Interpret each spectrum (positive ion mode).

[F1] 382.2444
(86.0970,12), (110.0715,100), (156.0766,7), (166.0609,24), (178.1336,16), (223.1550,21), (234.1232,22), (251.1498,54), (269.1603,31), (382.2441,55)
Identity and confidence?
[M+H]+ of C18H31N5O4; a weak lead is CCC(C)C(N)C(=O)NC(Cc1cnc[nH]1)C(=O)NC(CC(C)C)C(=O)O or something close to it. Class: Polypeptides. Estimated probability 0.53. Eluted at 1.3 min.
Chance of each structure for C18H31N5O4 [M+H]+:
CC(C)CC(N)C(=O)NC(Cc1cnc[nH]1)C(=O)NC(CC(C)C)C(=O)O 15%
CCC(C)C(NC(=O)C(Cc1cnc[nH]1)NC(=O)C(N)CC(C)C)C(=O)O 9%
CCC(C)C(N)C(=O)NC(Cc1cnc[nH]1)C(=O)NC(CC(C)C)C(=O)O 5%
CCC(C)C(N)C(=O)NC(Cc1cnc[nH]1)C(=O)NC(C(=O)O)C(C)CC 4%
none of these 67%

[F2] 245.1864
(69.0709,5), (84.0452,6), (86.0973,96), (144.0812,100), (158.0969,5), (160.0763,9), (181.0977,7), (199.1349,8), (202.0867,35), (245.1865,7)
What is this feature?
C12H25N2O3+; most likely C12H24N2O3 as [M+H]+. No structure assigned. Some main peaks are unassigned, so the spectrum may be mixed. Eluted at 1.3 min.

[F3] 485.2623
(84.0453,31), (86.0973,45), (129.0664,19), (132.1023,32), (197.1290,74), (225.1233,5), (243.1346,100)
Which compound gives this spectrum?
Tentative composition C22H37N4O8+. Class: Carboxylic acids and derivatives. Estimated probability 0.90. Eluted at 1.3 min.

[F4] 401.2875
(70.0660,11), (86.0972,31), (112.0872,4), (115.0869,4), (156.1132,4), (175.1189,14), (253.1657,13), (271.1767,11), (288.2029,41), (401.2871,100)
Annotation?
[M+H]+ of C18H36N6O4; a weak lead is Ile-Arg-Leu, CCC(C)C(N)C(=O)NC(CCCN=C(N)N)C(=O)NC(CC(C)C)C(=O)O or something close to it. Class: Polypeptides. Estimated probability 0.53. Eluted at 1.3 min.

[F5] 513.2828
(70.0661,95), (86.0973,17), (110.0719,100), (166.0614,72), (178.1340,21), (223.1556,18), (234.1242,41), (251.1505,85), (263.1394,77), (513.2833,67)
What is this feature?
[M+H]+ of C26H36N6O5; a weak lead is Angiotensin I/II (5-8), CCC(C)C(N)C(=O)NC(Cc1cnc[nH]1)C(=O)N1CCCC1C(=O)NC(Cc1ccccc1)C(=O)O or something close to it. Class: Polypeptides. Estimated probability 0.54. Eluted at 1.4 min.
Chance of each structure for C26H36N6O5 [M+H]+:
Angiotensin I/II (5-8), CCC(C)C(N)C(=O)NC(Cc1cnc[nH]1)C(=O)N1CCCC1C(=O)NC(Cc1ccccc1)C(=O)O 54%
CC(C)CC(N)C(=O)NC(Cc1cnc[nH]1)C(=O)N1CCCC1C(=O)NC(Cc1ccccc1)C(=O)O (in silico) 5%
none of these 41%

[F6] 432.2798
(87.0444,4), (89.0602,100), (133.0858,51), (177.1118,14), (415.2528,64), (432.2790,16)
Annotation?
[M+NH4]+ of C18H38O10, probably Nonaethylene glycol, OCCOCCOCCOCCOCCOCCOCCOCCOCCO. Class: Organooxygen compounds. Estimated probability 0.88. Eluted at 1.4 min.
Chance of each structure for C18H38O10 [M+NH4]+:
Nonaethylene glycol, OCCOCCOCCOCCOCCOCCOCCOCCOCCO 88%
none of these 12%

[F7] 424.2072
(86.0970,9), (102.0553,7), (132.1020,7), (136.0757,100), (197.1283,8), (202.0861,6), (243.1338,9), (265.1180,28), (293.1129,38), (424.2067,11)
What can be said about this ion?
[M+H]+ of C20H29N3O7; a weak lead is Tyr-Glu-Ile, CCC(C)C(NC(=O)C(CCC(=O)O)NC(=O)C(N)Cc1ccc(O)cc1)C(=O)O or something close to it. Estimated probability 0.52. Eluted at 1.4 min.
Chance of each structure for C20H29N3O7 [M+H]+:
Tyr-Glu-Ile, CCC(C)C(NC(=O)C(CCC(=O)O)NC(=O)C(N)Cc1ccc(O)cc1)C(=O)O 6%
Tyr-Glu-Leu, CC(C)CC(NC(=O)C(CCC(=O)O)NC(=O)C(N)Cc1ccc(O)cc1)C(=O)O 5%
none of these 89%

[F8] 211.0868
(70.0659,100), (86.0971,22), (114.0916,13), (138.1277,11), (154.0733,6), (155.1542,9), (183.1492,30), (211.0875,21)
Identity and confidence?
Ion formula C13H11N2O+; adduct and structure open. This scan alone may not settle the call. Eluted at 1.5 min.

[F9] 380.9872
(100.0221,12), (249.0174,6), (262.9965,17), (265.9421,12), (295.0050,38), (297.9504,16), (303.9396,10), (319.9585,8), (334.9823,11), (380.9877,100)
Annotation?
Ranked ion formulas (unconfirmed): C10H9N2O12S+, score 0.59. The first would be C10H8N2O12S as [M+H]+. Mass differences fit CH2O2 to 334.9823. Eluted at 1.5 min.

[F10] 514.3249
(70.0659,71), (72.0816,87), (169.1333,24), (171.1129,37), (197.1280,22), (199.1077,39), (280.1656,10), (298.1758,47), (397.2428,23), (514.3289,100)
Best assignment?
Fragments with one fitting formula: 171.1129 C8H15N2O2+. Eluted at 1.5 min.

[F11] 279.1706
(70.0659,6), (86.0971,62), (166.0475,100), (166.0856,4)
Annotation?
C15H23N2O3+; most likely C15H22N2O3 as [M+H]+. No structure assigned. Eluted at 1.5 min.

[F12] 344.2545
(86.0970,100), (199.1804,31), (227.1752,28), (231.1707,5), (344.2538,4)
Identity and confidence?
[M+H]+ of C17H33N3O4; a weak lead is Leu-Ile-Val, CCC(C)C(NC(=O)C(N)CC(C)C)C(=O)NC(C(=O)O)C(C)C or something close to it. Estimated probability 0.52. Eluted at 1.5 min.
Chance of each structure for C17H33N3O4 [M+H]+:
Ile-Ile-Val, CCC(C)C(N)C(=O)NC(C(=O)NC(C(=O)O)C(C)C)C(C)CC 18%
Leu-Ile-Val, CCC(C)C(NC(=O)C(N)CC(C)C)C(=O)NC(C(=O)O)C(C)C 7%
Ile-Leu-Val, CCC(C)C(N)C(=O)NC(CC(C)C)C(=O)NC(C(=O)O)C(C)C 7%
Leu-Leu-Val, CC(C)CC(N)C(=O)NC(CC(C)C)C(=O)NC(C(=O)O)C(C)C 5%
none of these 63%

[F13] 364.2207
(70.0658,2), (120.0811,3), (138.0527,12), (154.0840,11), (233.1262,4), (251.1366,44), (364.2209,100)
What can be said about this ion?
[M+Na]+ of C17H31N3O4; a weak lead is diprotin A, CCC(C)C(N)C(=O)N1CCCC1C(=O)NC(C(=O)O)C(C)CC or something close to it. Estimated probability 0.55. Eluted at 1.5 min.
Chance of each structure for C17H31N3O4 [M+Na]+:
diprotin A, CCC(C)C(N)C(=O)N1CCCC1C(=O)NC(C(=O)O)C(C)CC 20%
none of these 80%

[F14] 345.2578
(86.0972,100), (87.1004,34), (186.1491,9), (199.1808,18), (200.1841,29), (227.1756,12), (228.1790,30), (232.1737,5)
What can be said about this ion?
[M+H]+ of C17H33N3O4; a weak lead is Leu-Ile-Val, CCC(C)C(NC(=O)C(N)CC(C)C)C(=O)NC(C(=O)O)C(C)C or something close to it. The selected precursor is its M+1 isotope peak. Estimated probability 0.51. Eluted at 1.5 min.

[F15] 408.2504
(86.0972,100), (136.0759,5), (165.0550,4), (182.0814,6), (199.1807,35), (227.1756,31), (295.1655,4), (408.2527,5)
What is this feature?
[M+H]+ of C21H33N3O5; a weak lead is Ile-Ile-Tyr, CCC(C)C(N)C(=O)NC(C(=O)NC(Cc1ccc(O)cc1)C(=O)O)C(C)CC or something close to it. Class: Polypeptides. Estimated probability 0.53. Eluted at 1.6 min.
Chance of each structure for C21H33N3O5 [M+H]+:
Ile-Ile-Tyr, CCC(C)C(N)C(=O)NC(C(=O)NC(Cc1ccc(O)cc1)C(=O)O)C(C)CC 14%
Ile-Leu-Tyr, CCC(C)C(N)C(=O)NC(CC(C)C)C(=O)NC(Cc1ccc(O)cc1)C(=O)O 8%
Leu-Leu-Tyr, CC(C)CC(N)C(=O)NC(CC(C)C)C(=O)NC(Cc1ccc(O)cc1)C(=O)O 6%
Leu-Ile-Tyr, CCC(C)C(NC(=O)C(N)CC(C)C)C(=O)NC(Cc1ccc(O)cc1)C(=O)O 6%
none of these 66%

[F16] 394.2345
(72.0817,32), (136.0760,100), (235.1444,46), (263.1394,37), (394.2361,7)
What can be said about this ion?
[M+H]+ of C20H31N3O5; a weak lead is Tyr-Val-Leu, CC(C)CC(NC(=O)C(NC(=O)C(N)Cc1ccc(O)cc1)C(C)C)C(=O)O or something close to it. Estimated probability 0.52. Eluted at 1.6 min.
Chance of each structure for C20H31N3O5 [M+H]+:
Tyr-Val-Leu, CC(C)CC(NC(=O)C(NC(=O)C(N)Cc1ccc(O)cc1)C(C)C)C(=O)O 25%
Tyr-Val-Ile, CCC(C)C(NC(=O)C(NC(=O)C(N)Cc1ccc(O)cc1)C(C)C)C(=O)O 7%
none of these 68%

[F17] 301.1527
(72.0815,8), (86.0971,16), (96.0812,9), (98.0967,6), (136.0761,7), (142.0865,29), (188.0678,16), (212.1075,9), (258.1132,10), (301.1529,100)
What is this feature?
[M+Na]+ of C15H22N2O3; a weak lead is H-Leu-Phe-OH, CC(C)CC(N)C(=O)NC(Cc1ccccc1)C(=O)O or something close to it. Class: Carboxylic acids and derivatives. This ion alone may not settle the call. Estimated probability 0.69. Eluted at 1.6 min.

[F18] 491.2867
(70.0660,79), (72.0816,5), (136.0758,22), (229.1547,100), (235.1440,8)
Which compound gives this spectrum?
Tentative composition C25H39N4O6+. Estimated probability 0.89. Eluted at 1.6 min.

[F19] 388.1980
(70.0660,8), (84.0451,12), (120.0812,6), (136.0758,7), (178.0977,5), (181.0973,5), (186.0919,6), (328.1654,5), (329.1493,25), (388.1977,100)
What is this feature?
C19H26N5O4+; most likely C19H25N5O4 as [M+H]+. No structure assigned. Class: Carboxylic acids and derivatives. Estimated probability 0.73. Eluted at 1.6 min.

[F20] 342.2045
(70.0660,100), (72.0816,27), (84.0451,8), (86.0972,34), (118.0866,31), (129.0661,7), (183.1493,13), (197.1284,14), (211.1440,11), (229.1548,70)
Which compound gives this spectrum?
Fragments with one fitting formula: 129.0661 C5H9N2O2+, 118.0866 C5H12NO2+, 86.0972 C5H12N+, 84.0451 C4H6NO+. Eluted at 1.6 min.

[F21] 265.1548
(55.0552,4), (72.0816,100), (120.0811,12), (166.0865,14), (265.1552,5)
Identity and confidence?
[M+H]+ of C14H20N2O3; probably Valylphenylalanine, CC(C)C(N)C(=O)NC(Cc1ccccc1)C(=O)O or a near isomer. Class: Carboxylic acids and derivatives. Estimated probability 0.77. Eluted at 1.6 min.
Chance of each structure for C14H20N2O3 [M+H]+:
Valylphenylalanine, CC(C)C(N)C(=O)NC(Cc1ccccc1)C(=O)O 77%
none of these 23%

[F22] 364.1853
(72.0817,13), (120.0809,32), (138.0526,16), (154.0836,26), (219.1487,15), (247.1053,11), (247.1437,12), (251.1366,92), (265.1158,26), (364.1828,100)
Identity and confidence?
C16H27N3NaO5+; most likely C16H27N3O5 as [M+Na]+. No structure assigned. Estimated probability 0.89. Eluted at 1.7 min.

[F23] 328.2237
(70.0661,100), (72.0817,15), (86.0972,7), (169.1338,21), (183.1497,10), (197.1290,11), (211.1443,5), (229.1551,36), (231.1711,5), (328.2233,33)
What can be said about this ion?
[M+H]+ of C16H29N3O4; a weak lead is Diprotin B, CC(C)CC(NC(=O)C1CCCN1C(=O)C(N)C(C)C)C(=O)O or something close to it. Class: Carboxylic acids and derivatives. Estimated probability 0.52. Eluted at 1.7 min.
Chance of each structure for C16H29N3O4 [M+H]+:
Diprotin B, CC(C)CC(NC(=O)C1CCCN1C(=O)C(N)C(C)C)C(=O)O 30%
CCC(C)C(NC(=O)C1CCCN1C(=O)C(N)C(C)C)C(=O)O 11%
none of these 59%

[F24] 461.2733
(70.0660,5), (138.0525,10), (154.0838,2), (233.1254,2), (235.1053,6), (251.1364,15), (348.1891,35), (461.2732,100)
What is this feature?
C22H38N4NaO5+; most likely C22H38N4O5 as [M+Na]+. No structure assigned. Estimated probability 0.84. Eluted at 1.7 min.
Chance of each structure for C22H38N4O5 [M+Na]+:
CC(C)CC(N)C(=O)N1CCCC1C(=O)N1CCCC1C(=O)NC(CC(C)C)C(=O)O 5%
CCC(C)C(N)C(=O)N1CCCC1C(=O)N1CCCC1C(=O)NC(C(=O)O)C(C)CC (in silico) 4%
CCC(C)C(N)C(=O)N1CCCC1C(=O)N1CCCC1C(=O)NC(CC(C)C)C(=O)O (in silico) 4%
none of these 87%

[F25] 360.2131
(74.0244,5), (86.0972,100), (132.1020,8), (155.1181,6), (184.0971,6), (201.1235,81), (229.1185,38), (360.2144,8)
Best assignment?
[M+H]+ of C16H29N3O6; a weak lead is Asp-Ile-Ile, CCC(C)C(NC(=O)C(NC(=O)C(N)CC(=O)O)C(C)CC)C(=O)O or something close to it. Estimated probability 0.51. Eluted at 1.7 min.

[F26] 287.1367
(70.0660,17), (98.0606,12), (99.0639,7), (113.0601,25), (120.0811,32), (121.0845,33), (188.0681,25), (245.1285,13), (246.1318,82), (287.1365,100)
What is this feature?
C14H20N2NaO3+; most likely C14H20N2O3 as [M+Na]+. No structure assigned. Class: Carboxylic acids and derivatives. Estimated probability 0.86. Eluted at 1.7 min.
Chance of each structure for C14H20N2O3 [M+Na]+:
Phenylalanylvaline, CC(C)C(NC(=O)C(N)Cc1ccccc1)C(=O)O 6%
Valylphenylalanine, CC(C)C(N)C(=O)NC(Cc1ccccc1)C(=O)O 5%
none of these 89%

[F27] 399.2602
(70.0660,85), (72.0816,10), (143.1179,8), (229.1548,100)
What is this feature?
[M+H]+ of C19H34N4O5; a weak lead is CCC(C)C(NC(=O)C1CCCN1C(=O)C(NC(=O)C(C)N)C(C)C)C(=O)O or something close to it. Estimated probability 0.52. Eluted at 1.7 min.
Chance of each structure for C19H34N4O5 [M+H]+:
CCC(C)C(NC(=O)C1CCCN1C(=O)C(NC(=O)C(C)N)C(C)C)C(=O)O 36%
CC(C)CC(NC(=O)C1CCCN1C(=O)C(NC(=O)C(C)N)C(C)C)C(=O)O (in silico) 3%
none of these 61%

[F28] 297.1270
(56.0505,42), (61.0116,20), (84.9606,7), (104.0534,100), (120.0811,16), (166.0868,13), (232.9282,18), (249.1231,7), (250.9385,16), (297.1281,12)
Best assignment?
[M+H]+ of C14H20N2O3S; a weak lead is H-Phe-Met-OH, CSCCC(NC(=O)C(N)Cc1ccccc1)C(=O)O or something close to it. Class: Carboxylic acids and derivatives. This scan alone may not settle the call. Estimated probability 0.67. Eluted at 1.7 min.
Chance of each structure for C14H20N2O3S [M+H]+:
H-Phe-Met-OH, CSCCC(NC(=O)C(N)Cc1ccccc1)C(=O)O 67%
none of these 33%

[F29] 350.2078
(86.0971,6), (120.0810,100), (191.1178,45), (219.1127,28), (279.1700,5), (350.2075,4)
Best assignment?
[M+H]+ of C18H27N3O4; a weak lead is Ala-Phe-Ile, CCC(C)C(NC(=O)C(Cc1ccccc1)NC(=O)C(C)N)C(=O)O or something close to it. Estimated probability 0.52. Eluted at 1.8 min.
Chance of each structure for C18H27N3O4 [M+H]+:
Ala-Phe-Leu, CC(C)CC(NC(=O)C(Cc1ccccc1)NC(=O)C(C)N)C(=O)O 16%
Ala-Phe-Ile, CCC(C)C(NC(=O)C(Cc1ccccc1)NC(=O)C(C)N)C(=O)O 12%
none of these 72%

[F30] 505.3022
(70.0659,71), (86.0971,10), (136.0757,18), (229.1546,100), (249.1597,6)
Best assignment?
[M+H]+ of C26H40N4O6; a weak lead is CCC(C)C(NC(=O)C1CCCN1C(=O)C(NC(=O)C(N)Cc1ccc(O)cc1)C(C)CC)C(=O)O or something close to it. Estimated probability 0.53. Eluted at 1.8 min.

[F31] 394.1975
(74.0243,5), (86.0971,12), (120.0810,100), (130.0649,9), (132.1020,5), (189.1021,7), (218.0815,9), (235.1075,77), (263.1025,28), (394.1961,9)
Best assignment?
C19H28N3O6+; most likely C19H27N3O6 as [M+H]+. No structure assigned. Class: Polypeptides. Estimated probability 0.98. Eluted at 1.9 min.
Chance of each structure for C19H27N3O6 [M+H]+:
Asp-Phe-Leu, CC(C)CC(NC(=O)C(Cc1ccccc1)NC(=O)C(N)CC(=O)O)C(=O)O 30%
Asp-Phe-Ile, CCC(C)C(NC(=O)C(Cc1ccccc1)NC(=O)C(N)CC(=O)O)C(=O)O 18%
none of these 52%

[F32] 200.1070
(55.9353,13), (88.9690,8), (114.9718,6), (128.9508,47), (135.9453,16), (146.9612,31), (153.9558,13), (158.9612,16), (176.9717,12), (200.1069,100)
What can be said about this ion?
Ion formula C13H14NO+; adduct and structure open. This scan alone may not settle the call. Some main peaks are unassigned, so the spectrum may be mixed. Eluted at 1.9 min.

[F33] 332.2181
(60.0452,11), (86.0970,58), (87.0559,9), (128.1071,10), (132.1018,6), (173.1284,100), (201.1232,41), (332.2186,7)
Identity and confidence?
[M+H]+ of C15H29N3O5; a weak lead is Ser-Ile-Leu, CCC(C)C(NC(=O)C(N)CO)C(=O)NC(CC(C)C)C(=O)O or something close to it. Class: Carboxylic acids and derivatives. Estimated probability 0.51. Eluted at 1.9 min.
Chance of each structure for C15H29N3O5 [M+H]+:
Ser-Ile-Ile, CCC(C)C(NC(=O)C(NC(=O)C(N)CO)C(C)CC)C(=O)O 16%
Ser-Ile-Leu, CCC(C)C(NC(=O)C(N)CO)C(=O)NC(CC(C)C)C(=O)O 10%
Ser-Leu-Leu, CC(C)CC(NC(=O)C(CC(C)C)NC(=O)C(N)CO)C(=O)O 4%
Ser-Leu-Ile, CCC(C)C(NC(=O)C(CC(C)C)NC(=O)C(N)CO)C(=O)O 4%
none of these 66%

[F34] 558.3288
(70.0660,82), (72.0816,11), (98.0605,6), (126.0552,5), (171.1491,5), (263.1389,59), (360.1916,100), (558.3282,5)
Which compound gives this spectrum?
[M+H]+ of C29H43N5O6; probably CC(C)C(N)C(=O)NC(C(=O)N1CCCC1C(=O)N1CCCC1C(=O)NC(Cc1ccccc1)C(=O)O)C(C)C or a near isomer. Class: Polypeptides. Estimated probability 0.77. Eluted at 1.9 min.
Chance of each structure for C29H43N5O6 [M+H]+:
CC(C)C(N)C(=O)NC(C(=O)N1CCCC1C(=O)N1CCCC1C(=O)NC(Cc1ccccc1)C(=O)O)C(C)C 77%
none of these 23%

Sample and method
Acquired on: Q Exactive Focus
Preparation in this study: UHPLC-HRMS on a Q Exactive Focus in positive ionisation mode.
Run details: run type: pooled QC; method: UHPLC-HRMS Q Exactive Focus positive mode
Dataset: PA M1 PA14 dataset workshop material
Repository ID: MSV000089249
